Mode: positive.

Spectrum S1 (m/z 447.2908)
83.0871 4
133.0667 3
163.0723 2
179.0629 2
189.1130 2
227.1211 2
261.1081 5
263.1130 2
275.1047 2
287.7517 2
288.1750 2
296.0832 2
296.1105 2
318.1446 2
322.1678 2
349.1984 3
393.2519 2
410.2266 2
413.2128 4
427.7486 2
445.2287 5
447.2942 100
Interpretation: Best ion formula, uncertain: C21H44NaO8+. This ion alone may not settle the call. tR 3.9 min.

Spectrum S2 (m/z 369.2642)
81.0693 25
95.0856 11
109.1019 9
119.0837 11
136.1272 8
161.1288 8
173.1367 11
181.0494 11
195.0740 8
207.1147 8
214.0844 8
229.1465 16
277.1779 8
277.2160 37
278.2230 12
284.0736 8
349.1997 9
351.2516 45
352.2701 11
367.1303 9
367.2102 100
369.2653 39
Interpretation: Best ion formula, uncertain: C21H37O5+. tR 3.8 min.

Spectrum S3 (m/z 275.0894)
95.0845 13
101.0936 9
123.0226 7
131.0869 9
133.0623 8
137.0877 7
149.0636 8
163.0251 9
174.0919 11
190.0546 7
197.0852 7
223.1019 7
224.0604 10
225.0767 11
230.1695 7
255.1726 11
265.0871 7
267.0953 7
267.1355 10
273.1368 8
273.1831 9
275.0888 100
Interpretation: Best ion formula, uncertain: C13H16NaO5+. This ion alone may not settle the call. tR 4.1 min.

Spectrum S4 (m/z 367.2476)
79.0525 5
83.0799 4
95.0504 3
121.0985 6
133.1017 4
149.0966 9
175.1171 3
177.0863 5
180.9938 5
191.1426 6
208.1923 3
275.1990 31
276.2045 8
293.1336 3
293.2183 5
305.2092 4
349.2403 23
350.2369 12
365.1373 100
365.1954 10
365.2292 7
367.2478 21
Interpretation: Best ion formula, uncertain: C21H35O5+. Some main peaks are unassigned, so the spectrum may be mixed. tR 4.5 min.

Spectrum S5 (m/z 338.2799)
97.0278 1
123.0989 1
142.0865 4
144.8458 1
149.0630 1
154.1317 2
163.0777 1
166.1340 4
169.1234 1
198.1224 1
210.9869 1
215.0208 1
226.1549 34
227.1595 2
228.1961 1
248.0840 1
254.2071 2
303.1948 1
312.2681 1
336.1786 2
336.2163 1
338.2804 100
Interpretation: Best ion formula, uncertain: C19H36N3O2+. This scan alone may not settle the call. Estimated probability 0.73. tR 4.3 min.
Fragment ions: 338.2804 = C19H36N3O2+ precursor | 226.1549 = C11H20N3O2+ loss of C8H16 | 166.1340 = C9H16N3+ loss of C10H20O2 | 142.0865 = C7H12NO2+ loss of C12H24N2

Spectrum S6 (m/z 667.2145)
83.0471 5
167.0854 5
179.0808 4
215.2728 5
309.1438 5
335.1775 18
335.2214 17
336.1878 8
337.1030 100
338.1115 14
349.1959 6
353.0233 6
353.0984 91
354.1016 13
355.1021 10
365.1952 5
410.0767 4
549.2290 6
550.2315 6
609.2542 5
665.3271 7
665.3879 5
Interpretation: Ranked ion formulas (unconfirmed): C36H36NaO11+, score 0.20. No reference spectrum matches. tR 4.6 min.

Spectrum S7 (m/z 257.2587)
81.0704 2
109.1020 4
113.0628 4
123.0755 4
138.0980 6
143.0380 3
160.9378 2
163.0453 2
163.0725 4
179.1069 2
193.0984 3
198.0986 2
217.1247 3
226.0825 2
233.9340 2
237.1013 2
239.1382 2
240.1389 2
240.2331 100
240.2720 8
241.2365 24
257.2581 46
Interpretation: Best ion formula, uncertain: C15H33N2O+. This scan alone may not settle the call. tR 4.4 min.

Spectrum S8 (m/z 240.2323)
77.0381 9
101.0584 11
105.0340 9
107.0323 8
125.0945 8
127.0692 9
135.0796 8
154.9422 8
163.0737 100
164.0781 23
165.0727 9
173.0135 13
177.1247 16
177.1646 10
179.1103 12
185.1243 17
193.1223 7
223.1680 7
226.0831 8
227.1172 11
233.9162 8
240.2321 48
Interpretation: Best ion formula, uncertain: C15H30NO+. May be an in-source fragment. Some main peaks are unassigned, so the spectrum may be mixed. tR 4.5 min.

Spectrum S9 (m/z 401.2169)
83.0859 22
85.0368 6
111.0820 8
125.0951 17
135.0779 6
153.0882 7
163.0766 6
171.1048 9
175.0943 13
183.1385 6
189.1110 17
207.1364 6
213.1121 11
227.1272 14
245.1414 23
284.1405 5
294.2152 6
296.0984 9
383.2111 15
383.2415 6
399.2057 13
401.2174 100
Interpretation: Best ion formula, uncertain: C20H33O8+. This scan alone may not settle the call. tR 4.0 min.

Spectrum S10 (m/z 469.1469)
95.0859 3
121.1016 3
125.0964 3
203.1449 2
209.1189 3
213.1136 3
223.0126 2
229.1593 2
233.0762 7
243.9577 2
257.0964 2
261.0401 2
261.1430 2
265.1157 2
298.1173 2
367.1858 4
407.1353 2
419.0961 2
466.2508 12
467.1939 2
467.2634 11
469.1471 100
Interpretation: The ion is C23H26NaO9+. This scan alone may not settle the call. tR 4.5 min.

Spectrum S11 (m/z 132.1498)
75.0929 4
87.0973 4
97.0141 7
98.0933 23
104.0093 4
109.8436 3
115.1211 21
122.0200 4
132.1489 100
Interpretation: Best ion formula, uncertain: C6H18N3+. This scan alone may not settle the call. tR 3.9 min.

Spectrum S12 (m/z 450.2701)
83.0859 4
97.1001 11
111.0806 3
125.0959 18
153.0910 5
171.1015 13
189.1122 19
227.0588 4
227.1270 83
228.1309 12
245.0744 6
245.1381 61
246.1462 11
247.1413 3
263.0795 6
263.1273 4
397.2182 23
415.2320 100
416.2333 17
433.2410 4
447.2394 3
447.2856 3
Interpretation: Best ion formula, uncertain: C21H40NO9+. tR 4.2 min.
Fragment ions: 433.2410 = C21H37O9+ loss of NH3 | 415.2320 = C21H35O8+ loss of H2O + NH3 | 245.1381 = C12H21O5+ | 227.1270 = C12H19O4+ | 189.1122 = C9H17O4+ | 171.1015 = C9H15O3+ | 153.0910 = C9H13O2+ | 125.0959 = C8H13O+ | 97.1001 = C7H13+

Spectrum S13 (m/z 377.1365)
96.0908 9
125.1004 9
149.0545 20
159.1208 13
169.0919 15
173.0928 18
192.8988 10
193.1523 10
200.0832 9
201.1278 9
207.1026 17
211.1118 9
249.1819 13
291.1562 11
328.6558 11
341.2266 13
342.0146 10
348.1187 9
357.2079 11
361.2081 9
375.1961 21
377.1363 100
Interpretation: The ion is C21H22NaO5+. This ion alone may not settle the call. tR 4.4 min.

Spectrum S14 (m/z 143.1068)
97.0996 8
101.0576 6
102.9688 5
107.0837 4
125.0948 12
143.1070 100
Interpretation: Ion C8H15O2+, likely [M+H]+ of C8H14O2; structure open. tR 4.3 min.

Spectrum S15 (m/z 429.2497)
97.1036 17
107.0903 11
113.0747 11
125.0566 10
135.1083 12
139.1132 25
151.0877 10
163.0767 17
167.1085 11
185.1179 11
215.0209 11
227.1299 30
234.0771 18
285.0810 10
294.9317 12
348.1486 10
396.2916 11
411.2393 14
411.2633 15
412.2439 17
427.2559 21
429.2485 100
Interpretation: Losses from the precursor: H2O to 411.2393. Formula: undetermined. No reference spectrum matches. tR 4.4 min.

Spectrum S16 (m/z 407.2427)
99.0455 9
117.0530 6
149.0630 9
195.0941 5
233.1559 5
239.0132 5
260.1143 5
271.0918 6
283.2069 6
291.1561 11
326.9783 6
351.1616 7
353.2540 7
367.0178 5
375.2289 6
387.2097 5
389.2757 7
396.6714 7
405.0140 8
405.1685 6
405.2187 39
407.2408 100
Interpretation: Best ion formula, uncertain: C21H36NaO6+. This scan alone may not settle the call. tR 4.5 min.

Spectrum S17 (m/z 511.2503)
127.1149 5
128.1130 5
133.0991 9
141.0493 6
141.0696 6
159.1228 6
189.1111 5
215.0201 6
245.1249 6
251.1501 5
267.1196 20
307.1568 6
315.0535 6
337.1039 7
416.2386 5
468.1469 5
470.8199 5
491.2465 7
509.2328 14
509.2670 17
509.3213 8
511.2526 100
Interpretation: Fragments with one fitting formula: 159.1228 C6H15N4O+, 141.0696 C11H9+. Formula: undetermined. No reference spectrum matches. tR 4.2 min.

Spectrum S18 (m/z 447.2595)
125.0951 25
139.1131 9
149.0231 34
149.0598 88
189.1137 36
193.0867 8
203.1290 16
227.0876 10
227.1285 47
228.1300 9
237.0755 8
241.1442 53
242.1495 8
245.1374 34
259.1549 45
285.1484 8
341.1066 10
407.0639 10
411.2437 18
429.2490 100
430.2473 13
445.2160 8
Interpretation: Best ion formula, uncertain: C22H39O9+. tR 4.4 min.
Fragment ions: 429.2490 = C22H37O8+ loss of H2O | 245.1374 = C12H21O5+ | 237.0755 = C12H13O5+ | 149.0598 = C9H9O2+ | 149.0231 = C8H5O3+ | 125.0951 = C8H13O+

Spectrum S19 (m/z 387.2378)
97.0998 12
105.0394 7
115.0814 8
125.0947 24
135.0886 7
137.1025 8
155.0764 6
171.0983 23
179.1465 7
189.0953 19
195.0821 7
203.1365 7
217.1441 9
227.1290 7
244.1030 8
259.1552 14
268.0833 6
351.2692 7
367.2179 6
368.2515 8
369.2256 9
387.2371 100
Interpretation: Best ion formula, uncertain: C20H35O7+. This scan alone may not settle the call. tR 4.0 min.

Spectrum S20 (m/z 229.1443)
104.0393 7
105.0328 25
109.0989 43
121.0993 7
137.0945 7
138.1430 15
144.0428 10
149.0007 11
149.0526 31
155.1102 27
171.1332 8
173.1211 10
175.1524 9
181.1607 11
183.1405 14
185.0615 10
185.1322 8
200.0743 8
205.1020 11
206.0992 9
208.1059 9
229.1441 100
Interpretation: Best ion formula, uncertain: C12H21O4+. This scan alone may not settle the call. tR 3.8 min.

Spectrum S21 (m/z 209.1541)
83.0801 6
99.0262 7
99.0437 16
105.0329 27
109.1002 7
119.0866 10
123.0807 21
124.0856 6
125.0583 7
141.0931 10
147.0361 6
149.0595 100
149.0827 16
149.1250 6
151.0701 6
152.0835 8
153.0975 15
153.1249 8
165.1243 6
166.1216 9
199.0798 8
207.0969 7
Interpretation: Best ion formula, uncertain: C13H21O2+. Some main peaks are unassigned, so the spectrum may be mixed. tR 4.1 min.

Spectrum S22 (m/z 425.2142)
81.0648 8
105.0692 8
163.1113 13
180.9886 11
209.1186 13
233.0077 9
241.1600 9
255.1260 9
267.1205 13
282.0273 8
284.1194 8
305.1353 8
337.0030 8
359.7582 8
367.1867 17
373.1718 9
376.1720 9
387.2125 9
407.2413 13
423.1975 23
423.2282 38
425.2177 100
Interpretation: Fragments with one fitting formula: 163.1113 C11H15O+, 105.0692 C8H9+. Formula: undetermined. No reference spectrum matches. tR 4.1 min.

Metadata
Organism or sample type: Homo sapiens
Mass spectrometer: maXis
Sample metadata: material: feces
Data set: Danone fermentation study
Tags: fecal, fermentation, fermented foods
MassIVE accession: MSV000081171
